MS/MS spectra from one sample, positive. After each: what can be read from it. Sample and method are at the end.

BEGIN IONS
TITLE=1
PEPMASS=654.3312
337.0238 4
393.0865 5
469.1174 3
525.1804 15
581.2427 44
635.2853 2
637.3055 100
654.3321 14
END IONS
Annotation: [M+NH4]+ of C33H50O8P2; best candidate, uncertain: CC(C)(C)c1ccc(OP2(=O)OCC3(CO2)COP(=O)(Oc2ccc(C(C)(C)C)cc2C(C)(C)C)OC3)c(C(C)(C)C)c1. Estimated probability 0.63. Elutes at 2.6 min.
Candidates for C33H50O8P2 [M+NH4]+, with the chance of each: CC(C)(C)c1ccc(OP2(=O)OCC3(CO2)COP(=O)(Oc2ccc(C(C)(C)C)cc2C(C)(C)C)OC3)c(C(C)(C)C)c1 63% | other 37%
Annotated peaks: 654.3321 C33H54NO8P2+ precursor | 637.3055 C33H51O8P2+ (loss of NH3) | 581.2427 C29H43O8P2+ (loss of C4H11N) | 525.1804 C25H35O8P2+ | 393.0865 C15H23O8P2+ | 337.0238 C11H15O8P2+

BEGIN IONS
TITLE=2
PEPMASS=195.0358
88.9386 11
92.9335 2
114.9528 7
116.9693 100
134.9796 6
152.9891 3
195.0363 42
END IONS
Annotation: Reads as inorganic or metal-containing ion. Estimated probability 0.80. Elutes at 2.9 min.

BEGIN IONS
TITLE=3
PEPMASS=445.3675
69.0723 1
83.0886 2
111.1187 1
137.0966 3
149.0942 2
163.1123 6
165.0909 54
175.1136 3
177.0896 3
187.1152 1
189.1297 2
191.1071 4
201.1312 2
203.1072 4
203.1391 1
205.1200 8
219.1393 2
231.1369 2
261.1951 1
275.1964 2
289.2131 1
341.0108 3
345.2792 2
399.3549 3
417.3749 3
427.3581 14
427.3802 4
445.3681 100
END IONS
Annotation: Ion C29H49O3+, likely [M+H]+ of C29H48O3; structure open. Estimated probability 0.71. Elutes at 2.8 min.
Candidates for C29H48O3 [M+H]+, with the chance of each: Cc1c(C)c2c(c(C)c1O)CC(=O)C(C)(CCCC(C)CCCC(C)CCCC(C)C)O2 9% | Cc1c(C)c2c(c(C)c1O)CCC(C)(CCCC(C)CCCC(C)CCCC1(C)CO1)O2 (in silico) 7% | Cc1c(C)c2c(c(C)c1O)CCC(C)(CCCC(C)CCCC(C)CCC1OC1(C)C)O2 (in silico) 3% | other 81%
Annotated peaks: 445.3681 C29H49O3+ precursor | 427.3581 C29H47O2+ (loss of H2O) | 417.3749 C28H49O2+ (loss of CO) | 203.1072 C13H15O2+ | 191.1071 C12H15O2+ | 165.0909 C10H13O2+ | 163.1123 C11H15O+ | 137.0966 C9H13O+

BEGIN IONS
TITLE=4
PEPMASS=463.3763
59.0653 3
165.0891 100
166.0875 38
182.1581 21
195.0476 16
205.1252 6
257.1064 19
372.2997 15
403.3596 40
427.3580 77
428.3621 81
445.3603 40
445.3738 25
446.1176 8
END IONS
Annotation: Mass differences fit 2 H2O to 427.3580. Low-mass fragments fit 166.0875 C9H12NO2+. Formula: undetermined. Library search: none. Elutes at 2.9 min.

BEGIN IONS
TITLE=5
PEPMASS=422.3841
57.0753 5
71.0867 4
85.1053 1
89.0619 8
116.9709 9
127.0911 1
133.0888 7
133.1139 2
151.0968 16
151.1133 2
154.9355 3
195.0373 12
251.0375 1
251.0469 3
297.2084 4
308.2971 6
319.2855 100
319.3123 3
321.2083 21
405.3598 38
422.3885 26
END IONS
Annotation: Mass differences fit NH3 to 405.3598. Formula: undetermined. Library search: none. Elutes at 2.9 min.

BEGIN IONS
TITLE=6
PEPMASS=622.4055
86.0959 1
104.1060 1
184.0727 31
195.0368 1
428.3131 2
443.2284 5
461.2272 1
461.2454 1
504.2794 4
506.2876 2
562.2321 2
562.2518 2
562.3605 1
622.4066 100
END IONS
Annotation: Ion C31H61NO9P+, likely [M+H]+ of C31H60NO9P; structure open. Estimated probability 0.74. Elutes at 3.0 min.
Annotated peaks: 622.4066 C31H61NO9P+ precursor | 506.2876 C24H45NO8P+ | 428.3131 C20H47NO6P+ | 184.0727 C5H15NO4P+

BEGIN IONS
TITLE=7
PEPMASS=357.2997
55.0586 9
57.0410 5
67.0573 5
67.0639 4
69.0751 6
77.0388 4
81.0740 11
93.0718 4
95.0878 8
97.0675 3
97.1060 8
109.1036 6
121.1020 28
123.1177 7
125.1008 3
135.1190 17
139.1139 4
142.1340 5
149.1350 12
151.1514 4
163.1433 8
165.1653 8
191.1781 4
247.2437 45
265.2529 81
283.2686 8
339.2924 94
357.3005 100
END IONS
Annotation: Ion formula C21H41O4+; adduct and structure open. Likely class: Glycerolipids. A better scan would help confirm this. Estimated probability 0.98. Elutes at 2.9 min.
Annotated peaks: 357.3005 C21H41O4+ precursor | 265.2529 C18H33O+ (loss of C3H8O3) | 247.2437 C18H31+ | 123.1177 C9H15+ | 121.1020 C9H13+ | 77.0388 C6H5+

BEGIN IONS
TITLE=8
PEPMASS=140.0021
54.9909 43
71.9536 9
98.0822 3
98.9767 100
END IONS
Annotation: Reads as inorganic or metal-containing ion. Estimated probability 0.80. Elutes at 3.1 min.

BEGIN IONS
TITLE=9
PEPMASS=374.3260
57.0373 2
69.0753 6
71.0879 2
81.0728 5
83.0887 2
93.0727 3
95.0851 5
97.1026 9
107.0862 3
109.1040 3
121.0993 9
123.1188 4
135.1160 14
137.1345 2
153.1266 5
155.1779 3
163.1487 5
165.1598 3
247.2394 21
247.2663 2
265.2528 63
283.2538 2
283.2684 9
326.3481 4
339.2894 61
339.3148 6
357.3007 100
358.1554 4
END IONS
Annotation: Probably MG 18:1, C21H40O4, as [M+NH4]+. Estimated probability 0.90. Elutes at 2.9 min.
Annotated peaks: 357.3007 C21H41O4+ (loss of NH3) | 339.2894 C21H39O3+ (loss of H2O + NH3) | 265.2528 C18H33O+ | 163.1487 C12H19+ | 95.0851 C7H11+

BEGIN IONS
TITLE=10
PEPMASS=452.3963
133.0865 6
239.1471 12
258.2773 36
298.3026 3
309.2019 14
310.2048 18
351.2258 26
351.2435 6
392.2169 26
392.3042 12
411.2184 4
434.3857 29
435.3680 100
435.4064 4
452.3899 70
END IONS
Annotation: Mass differences fit H2O to 434.3857. Low-mass fragments fit 133.0865 C6H13O3+. Formula: undetermined. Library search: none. Elutes at 2.8 min.

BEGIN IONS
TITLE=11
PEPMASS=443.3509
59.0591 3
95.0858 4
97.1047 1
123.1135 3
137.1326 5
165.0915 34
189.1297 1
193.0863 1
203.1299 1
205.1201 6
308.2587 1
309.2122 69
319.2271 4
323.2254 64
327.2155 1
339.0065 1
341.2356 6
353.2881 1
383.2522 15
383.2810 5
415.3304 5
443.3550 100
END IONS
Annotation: Tentative composition C29H47O3+. This ion alone may not settle the call. Elutes at 3.1 min.

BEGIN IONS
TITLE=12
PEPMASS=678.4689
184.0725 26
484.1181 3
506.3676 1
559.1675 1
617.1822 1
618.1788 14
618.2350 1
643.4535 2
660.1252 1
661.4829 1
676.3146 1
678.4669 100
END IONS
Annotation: Tentative composition C35H69NO9P+. Likely class: Glycerophospholipids. Estimated probability 0.85. Elutes at 3.1 min.
Annotated peaks: 678.4669 C35H69NO9P+ precursor | 184.0725 C9H12O4+•

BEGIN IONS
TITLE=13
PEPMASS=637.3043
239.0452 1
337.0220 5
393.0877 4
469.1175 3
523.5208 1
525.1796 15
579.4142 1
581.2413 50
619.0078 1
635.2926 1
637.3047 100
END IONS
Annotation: Tentative composition C33H51O8P2+. This ion alone may not settle the call. Estimated probability 0.76. Elutes at 2.8 min.
Annotated peaks: 637.3047 C33H51O8P2+ precursor | 581.2413 C29H43O8P2+ (loss of C4H8) | 525.1796 C25H35O8P2+ | 469.1175 C21H27O8P2+ | 393.0877 C15H23O8P2+

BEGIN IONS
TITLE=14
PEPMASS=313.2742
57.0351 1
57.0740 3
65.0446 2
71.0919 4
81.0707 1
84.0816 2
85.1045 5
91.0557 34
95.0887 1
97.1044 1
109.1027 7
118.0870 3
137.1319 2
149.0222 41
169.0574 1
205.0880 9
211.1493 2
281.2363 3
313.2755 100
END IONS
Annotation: Low-mass fragments fit 84.0816 C5H10N+. Formula: undetermined. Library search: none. Elutes at 2.7 min.

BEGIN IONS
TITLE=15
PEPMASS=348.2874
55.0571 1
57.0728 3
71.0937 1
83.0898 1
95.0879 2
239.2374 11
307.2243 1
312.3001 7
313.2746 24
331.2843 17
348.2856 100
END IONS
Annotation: Probably NAE 18:1, C20H39NO2, as [M+Na]+. This ion alone may not settle the call. Estimated probability 0.80. Elutes at 2.6 min.
Annotated peaks: 348.2856 C20H39NNaO2+ precursor | 239.2374 C16H31O+

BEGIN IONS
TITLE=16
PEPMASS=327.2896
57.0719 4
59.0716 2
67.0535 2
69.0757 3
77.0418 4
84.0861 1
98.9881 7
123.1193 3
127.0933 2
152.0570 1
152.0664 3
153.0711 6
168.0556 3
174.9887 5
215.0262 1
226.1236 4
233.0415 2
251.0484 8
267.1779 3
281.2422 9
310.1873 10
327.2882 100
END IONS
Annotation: Tentative composition C20H39O3+. A better scan would help confirm this. Elutes at 3.1 min.

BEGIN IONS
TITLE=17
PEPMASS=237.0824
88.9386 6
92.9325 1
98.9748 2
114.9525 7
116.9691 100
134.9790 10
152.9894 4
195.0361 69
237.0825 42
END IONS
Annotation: Probably not a sample metabolite as such: calcium adduct ion, CaC8H21O3S+. Estimated probability 0.93. Elutes at 2.9 min.

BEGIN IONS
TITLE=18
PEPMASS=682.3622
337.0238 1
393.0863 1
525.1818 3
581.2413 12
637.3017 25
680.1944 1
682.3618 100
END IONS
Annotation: Tentative formulas, best first: C35H56NO10S+, score 0.31. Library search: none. Elutes at 2.7 min.

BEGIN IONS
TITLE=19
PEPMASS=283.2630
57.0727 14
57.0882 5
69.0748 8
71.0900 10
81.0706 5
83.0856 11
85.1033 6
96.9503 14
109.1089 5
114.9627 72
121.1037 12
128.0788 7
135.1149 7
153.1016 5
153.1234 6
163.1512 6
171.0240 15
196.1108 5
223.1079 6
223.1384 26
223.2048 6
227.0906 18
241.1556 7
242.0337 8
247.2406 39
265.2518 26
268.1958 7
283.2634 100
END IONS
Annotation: Tentative composition C18H35O2+. Elutes at 3.1 min.

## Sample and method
Organism listed for the study: Homo sapiens/Rattus norvegicus
Study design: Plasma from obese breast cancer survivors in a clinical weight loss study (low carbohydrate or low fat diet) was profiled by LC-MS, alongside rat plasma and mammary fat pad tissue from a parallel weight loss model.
Method: QTOF positive mode
Data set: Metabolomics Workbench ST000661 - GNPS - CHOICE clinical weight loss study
